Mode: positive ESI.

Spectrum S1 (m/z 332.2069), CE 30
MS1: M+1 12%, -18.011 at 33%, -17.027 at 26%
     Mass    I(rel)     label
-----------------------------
  53.4815        60
  88.1118       100 C5H14N+
 115.0755        72 C6H11O2+
 196.3812        64
 223.3351        72
 229.1075        73 C11H17O5+
ID: Ion formula probably C16H30NO6+. It comes off at 939 s.

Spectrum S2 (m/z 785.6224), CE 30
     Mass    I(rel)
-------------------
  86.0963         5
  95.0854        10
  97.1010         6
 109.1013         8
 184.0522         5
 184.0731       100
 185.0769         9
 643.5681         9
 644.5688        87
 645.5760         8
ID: By mass alone: 109.1013 C8H13+, 97.1010 C7H13+, 95.0854 C7H11+. No formula scored well. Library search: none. The spectrum may be mixed. It comes off at 939 s.

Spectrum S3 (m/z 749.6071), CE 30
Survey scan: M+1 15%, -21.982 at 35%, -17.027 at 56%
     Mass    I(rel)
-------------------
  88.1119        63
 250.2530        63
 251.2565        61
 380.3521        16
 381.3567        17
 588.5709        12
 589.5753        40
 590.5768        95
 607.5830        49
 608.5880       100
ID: Ion formula probably C41H84N2O7P+. What was isolated is the M+2 isotope of that ion. It comes off at 939 s.

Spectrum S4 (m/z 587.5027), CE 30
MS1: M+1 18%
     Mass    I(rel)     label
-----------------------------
  75.0602        30
  81.0698        68   C6H9+
  95.0856        45  C7H11+
 109.1008        42  C8H13+
 135.1162        36 C10H15+
 177.1703        28
 187.1756        29
 509.0182        30
 587.5027       100 C38H67O4+ (precursor)
ID: Ion formula probably C38H67O4+. It comes off at 939 s.

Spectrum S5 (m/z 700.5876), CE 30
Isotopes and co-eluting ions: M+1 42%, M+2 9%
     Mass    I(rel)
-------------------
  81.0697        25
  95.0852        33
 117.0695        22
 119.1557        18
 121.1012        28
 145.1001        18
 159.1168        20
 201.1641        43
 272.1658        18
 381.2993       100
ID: By mass alone: 159.1168 C12H15+, 121.1012 C9H13+, 117.0695 C9H9+, 95.0852 C7H11+, 81.0697 C6H9+. No formula scored well. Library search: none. It comes off at 940 s.

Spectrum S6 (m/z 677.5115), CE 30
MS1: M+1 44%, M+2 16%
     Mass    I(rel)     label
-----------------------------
 325.2121         3
 353.3038         3 C22H41O3+
 381.2383         4 C23H34NaO3+
 677.5107       100 C42H70NaO5+ (precursor)
ID: Ion formula probably C42H70NaO5+. It comes off at 940 s.

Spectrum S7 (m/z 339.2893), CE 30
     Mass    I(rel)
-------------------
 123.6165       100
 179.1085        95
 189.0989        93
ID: Ion formula C21H39O3+; adduct and structure open. Possibly formed in the source. Some main peaks are unassigned, so the spectrum may be mixed. The spectrum may be mixed. It comes off at 940 s.

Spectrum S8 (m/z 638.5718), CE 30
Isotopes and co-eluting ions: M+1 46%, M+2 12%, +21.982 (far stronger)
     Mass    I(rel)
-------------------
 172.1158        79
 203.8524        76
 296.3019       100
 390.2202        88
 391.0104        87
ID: Ion formula probably C39H76NO5+. This scan alone may not settle the call. Some main peaks are unassigned, so the spectrum may be mixed. It comes off at 940 s.

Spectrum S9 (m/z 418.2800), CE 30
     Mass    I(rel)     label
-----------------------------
  59.0604        46
  88.1120       100 C5H14N+
  97.0645        39  C6H9O+
 102.1274        34 C6H16N+
ID: Ion formula probably C21H40NO7+. This scan alone may not settle the call. The spectrum may be mixed. It comes off at 940 s.

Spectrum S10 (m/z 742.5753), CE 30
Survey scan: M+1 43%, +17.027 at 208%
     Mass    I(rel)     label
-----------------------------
  83.0857        50  C6H11+
 601.5527       100 C40H73O3+
 630.9843        49
ID: Ion formula C42H81NO7P+; adduct and structure open. Class: Glycerophospholipids. This scan alone may not settle the call. It comes off at 941 s.

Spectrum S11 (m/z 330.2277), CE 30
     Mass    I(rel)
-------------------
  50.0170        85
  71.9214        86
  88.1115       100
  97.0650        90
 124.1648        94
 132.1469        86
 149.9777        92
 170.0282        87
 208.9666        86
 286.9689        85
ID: Ion formula probably C17H32NO5+. Some main peaks are unassigned, so the spectrum may be mixed. The spectrum may be mixed. It comes off at 941 s.

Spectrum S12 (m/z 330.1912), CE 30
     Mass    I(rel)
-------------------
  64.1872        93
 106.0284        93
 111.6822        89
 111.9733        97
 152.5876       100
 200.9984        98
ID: Ion formula probably C16H28NO6+. This scan alone may not settle the call. Some main peaks are unassigned, so the spectrum may be mixed. The spectrum may be mixed. It comes off at 942 s.

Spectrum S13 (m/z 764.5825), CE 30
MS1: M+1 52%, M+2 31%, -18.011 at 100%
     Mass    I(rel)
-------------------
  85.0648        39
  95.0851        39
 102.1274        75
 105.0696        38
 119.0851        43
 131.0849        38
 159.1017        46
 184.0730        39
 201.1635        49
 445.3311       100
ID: By mass alone: 131.0849 C10H11+, 119.0851 C9H11+, 105.0696 C8H9+, 102.1274 C6H16N+, 95.0851 C7H11+, 85.0648 C5H9O+. No formula scored well. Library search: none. It comes off at 943 s.

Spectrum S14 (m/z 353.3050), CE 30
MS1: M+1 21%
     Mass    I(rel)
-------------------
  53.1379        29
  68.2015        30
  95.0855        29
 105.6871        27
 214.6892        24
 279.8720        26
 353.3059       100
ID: Ion formula probably C22H41O3+. This scan alone may not settle the call. Some main peaks are unassigned, so the spectrum may be mixed. It comes off at 943 s.

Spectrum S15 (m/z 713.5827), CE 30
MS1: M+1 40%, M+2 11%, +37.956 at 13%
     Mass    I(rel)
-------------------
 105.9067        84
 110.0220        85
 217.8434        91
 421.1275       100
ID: Ion formula probably C44H77N2O5+. This ion alone may not settle the call. Some main peaks are unassigned, so the spectrum may be mixed. It comes off at 944 s.

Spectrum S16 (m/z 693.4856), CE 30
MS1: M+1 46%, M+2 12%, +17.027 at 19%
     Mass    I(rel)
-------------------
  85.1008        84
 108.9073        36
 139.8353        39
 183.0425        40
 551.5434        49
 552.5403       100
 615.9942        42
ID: Ion formula probably C42H70KO5+. This ion alone may not settle the call. Some main peaks are unassigned, so the spectrum may be mixed. It comes off at 944 s.

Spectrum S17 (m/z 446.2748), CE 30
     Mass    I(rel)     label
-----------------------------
  67.4584        29
  88.1121       100 C5H14N+
 102.1278        30 C6H16N+
 138.8371        31
 141.3977        28
ID: Ion formula probably C22H40NO8+. This scan alone may not settle the call. The spectrum may be mixed. It comes off at 944 s.

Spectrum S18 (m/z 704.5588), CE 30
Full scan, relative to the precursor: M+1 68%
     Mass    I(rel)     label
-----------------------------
  85.1013        62  C6H13+
 149.5423        17
 193.3975        21
 236.7137        21
 563.5387       100 C37H71O3+
ID: Ion formula probably C39H79NO7P+. Class: Glycerophospholipids. This scan alone may not settle the call. It comes off at 944 s.

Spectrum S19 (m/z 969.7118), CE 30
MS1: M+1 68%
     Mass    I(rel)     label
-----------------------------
 156.0424        18 C3H11NO4P+
 198.0533        22
 250.2533        15 C17H32N+
 268.2629        34 C17H34NO+
 282.0739        42 C9H17NO7P+
 300.0844        41 C9H19NO8P+
 634.6135        20 C41H80NO3+
 652.6247       100
 653.6298        14
 670.6409        35
ID: Ion C50H102N2O13P+, likely [M+H]+ of C50H101N2O13P; structure open. Class: Sphingolipids. It comes off at 945 s.
Structure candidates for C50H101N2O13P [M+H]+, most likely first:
  PE-NMe-GlcCer 16:0(3OH,4OH,14Me)/24:0(2OH), CCCCCCCCCCCCCCCCCCCCCCC(O)C(=O)NC(COC1OC(COP(=O)(O)OCCNC)C(O)C(O)C1O)C(O)C(O)CCCCCCCCCCC(C)C, p=26%
  other, p=74%

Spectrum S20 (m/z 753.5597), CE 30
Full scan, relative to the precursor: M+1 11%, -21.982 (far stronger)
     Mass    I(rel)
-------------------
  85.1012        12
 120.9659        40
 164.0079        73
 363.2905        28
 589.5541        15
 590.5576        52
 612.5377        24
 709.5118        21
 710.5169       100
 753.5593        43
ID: Ion formula probably C41H80NNaO7P+. What was isolated is the M+1 isotope of that ion. It comes off at 945 s.

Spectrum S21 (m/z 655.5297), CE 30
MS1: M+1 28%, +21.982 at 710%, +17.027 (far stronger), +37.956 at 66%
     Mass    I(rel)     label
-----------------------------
 135.1169        19 C10H15+
 159.1170        17 C12H15+
 173.1327        17 C13H17+
 187.1474        25 C14H19+
 201.1637        33 C15H21+
 267.2110        56 C20H27+
 285.2215       100 C20H29O+
 353.3049        86 C22H41O3+
 359.2580        20 C23H35O3+
 655.5303        58 C42H71O5+ (precursor)
ID: Ion formula probably C42H71O5+. It comes off at 945 s.

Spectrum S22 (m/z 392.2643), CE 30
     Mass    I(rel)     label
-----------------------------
  57.0698        10   C4H9+
  71.0855        14  C5H11+
  80.9680         4
  84.0965         4
  88.1120         7 C5H14N+
  97.0647         7  C6H9O+
 113.0598         4
 149.0231       100 C8H5O3+
 150.0264        42
 167.0346        13
ID: Ion formula probably C19H38NO7+. This ion alone may not settle the call. The spectrum may be mixed. It comes off at 945 s.

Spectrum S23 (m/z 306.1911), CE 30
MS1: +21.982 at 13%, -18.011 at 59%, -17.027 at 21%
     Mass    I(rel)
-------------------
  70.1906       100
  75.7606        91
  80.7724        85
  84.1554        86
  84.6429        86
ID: Ion formula probably C14H28NO6+. This ion alone may not settle the call. Some main peaks are unassigned, so the spectrum may be mixed. It comes off at 945 s.

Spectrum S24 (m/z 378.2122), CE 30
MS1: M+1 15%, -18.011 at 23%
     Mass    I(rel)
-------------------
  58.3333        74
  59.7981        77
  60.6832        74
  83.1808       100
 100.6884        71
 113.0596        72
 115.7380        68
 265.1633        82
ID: Ion formula C17H32NO8+; adduct and structure open. This scan alone may not settle the call. Some main peaks are unassigned, so the spectrum may be mixed. It comes off at 946 s.

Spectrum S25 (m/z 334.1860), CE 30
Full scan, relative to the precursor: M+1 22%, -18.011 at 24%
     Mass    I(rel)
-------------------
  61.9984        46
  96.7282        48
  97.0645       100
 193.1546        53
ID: Ion formula C15H28NO7+; adduct and structure open. This scan alone may not settle the call. It comes off at 946 s.

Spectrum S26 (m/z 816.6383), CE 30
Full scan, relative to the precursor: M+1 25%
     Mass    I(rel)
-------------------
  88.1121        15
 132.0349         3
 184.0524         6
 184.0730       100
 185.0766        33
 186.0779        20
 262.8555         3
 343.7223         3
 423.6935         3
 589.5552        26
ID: Probably PC 38:2, C46H88NO8P, as [M+H]+. What was isolated is the M+2 isotope of that ion. It comes off at 946 s.

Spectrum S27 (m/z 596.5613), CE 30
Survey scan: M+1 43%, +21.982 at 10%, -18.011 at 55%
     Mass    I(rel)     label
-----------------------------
  80.1071         3
 236.2372         4 C16H30N+
 238.2528        26 C16H32N+
 250.2528       100 C17H32N+
 251.2572         4
 268.2637        18 C17H34NO+
 402.6895         3
 548.5377         4 C36H70NO2+ (loss of CH4O2)
 560.5424        10
 578.5536         4
ID: Probably Cer 37:1;O3, C37H73NO4, as [M+H]+. It comes off at 946 s.

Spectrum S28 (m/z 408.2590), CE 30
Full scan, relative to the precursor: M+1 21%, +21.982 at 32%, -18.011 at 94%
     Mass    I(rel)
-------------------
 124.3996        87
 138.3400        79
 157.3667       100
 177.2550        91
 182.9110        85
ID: Ion formula probably C19H38NO8+. This scan alone may not settle the call. Some main peaks are unassigned, so the spectrum may be mixed. It comes off at 946 s.

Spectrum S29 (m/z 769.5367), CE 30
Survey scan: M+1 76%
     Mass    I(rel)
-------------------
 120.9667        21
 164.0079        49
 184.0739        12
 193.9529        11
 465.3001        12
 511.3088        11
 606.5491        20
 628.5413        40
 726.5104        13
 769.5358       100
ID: Ion formula C48H74NaO6+; adduct and structure open. This ion alone may not settle the call. It comes off at 946 s.

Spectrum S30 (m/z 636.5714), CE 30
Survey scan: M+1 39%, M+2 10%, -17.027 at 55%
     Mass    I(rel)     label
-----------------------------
  81.0699        77   C6H9+
  95.0854       100  C7H11+
 109.1011        79  C8H13+
 119.0853        40  C9H11+
 135.1180        34
 141.0903        37 C8H13O2+
 161.1325        51 C12H17+
 187.1467        42
 208.8060        33
 353.3058        61
ID: Ion formula probably C43H74NO2+. This scan alone may not settle the call. It comes off at 946 s.
Structure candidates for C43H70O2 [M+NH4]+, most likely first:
  CCCCCC=CCC=CCCCCC(=O)OC1CCC2(C)C(=CCC3C2CCC2(C)C(C(C)C=CC(C)C(C)C)CCC32)C1, p=18%
  other, p=82%

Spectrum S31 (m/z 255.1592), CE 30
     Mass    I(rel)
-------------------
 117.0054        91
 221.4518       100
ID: Ion formula probably C14H23O4+. This scan alone may not settle the call. Some main peaks are unassigned, so the spectrum may be mixed. The spectrum may be mixed. It comes off at 946 s.

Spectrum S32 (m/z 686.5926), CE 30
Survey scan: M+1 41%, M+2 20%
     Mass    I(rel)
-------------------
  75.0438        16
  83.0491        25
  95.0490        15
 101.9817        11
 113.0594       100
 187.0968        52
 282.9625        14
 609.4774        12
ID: By mass alone: 113.0594 C6H9O2+, 95.0490 C6H7O+, 83.0491 C5H7O+, 75.0438 C3H7O2+. No formula scored well. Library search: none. It comes off at 947 s.

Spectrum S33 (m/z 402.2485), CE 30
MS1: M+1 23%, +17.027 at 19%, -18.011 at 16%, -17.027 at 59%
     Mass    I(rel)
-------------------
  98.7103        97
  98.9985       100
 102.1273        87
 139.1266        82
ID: Ion formula probably C20H36NO7+. This scan alone may not settle the call. Some main peaks are unassigned, so the spectrum may be mixed. It comes off at 947 s.

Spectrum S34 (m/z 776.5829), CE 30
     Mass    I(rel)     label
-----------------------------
  86.0963         2
 184.0732       100 C5H15NO4P+
ID: Probably PC 34:1;O, C42H82NO9P, as [M+H]+. The spectrum may be mixed. It comes off at 947 s.

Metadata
Species: Caenorhabditis elegans
Instrument: Thermo Orbitrap ID-X Tribrid
Medium: NGM plates with OP50, 51 mM NaCl
Material: whole worms (day 1 adults)
Time: day 1 adult
Method: positive mode lipidomics, C18
Genotype: wild type
Sample metadata: sample source: C.Elegans tissue
Title: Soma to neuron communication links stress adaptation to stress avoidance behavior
